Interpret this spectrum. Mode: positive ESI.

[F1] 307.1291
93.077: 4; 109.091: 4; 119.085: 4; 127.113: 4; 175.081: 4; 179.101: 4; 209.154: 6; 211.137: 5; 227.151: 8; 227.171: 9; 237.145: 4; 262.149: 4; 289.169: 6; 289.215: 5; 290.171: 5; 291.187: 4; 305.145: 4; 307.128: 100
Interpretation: Best ion formula, uncertain: C18H20NaO3+. Another ion of the same compound would help confirm this. It comes off at 301 s.

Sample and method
Sample origin: Homo sapiens
Mass spectrometer: maXis
Study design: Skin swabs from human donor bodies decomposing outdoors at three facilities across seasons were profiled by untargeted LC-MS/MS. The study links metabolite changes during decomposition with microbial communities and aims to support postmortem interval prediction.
Clinical group: deceased
Extract: 80% methanol
Method: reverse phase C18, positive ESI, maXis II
Material: skin swab
Treatment: decomposition of donor body outdoors
Title: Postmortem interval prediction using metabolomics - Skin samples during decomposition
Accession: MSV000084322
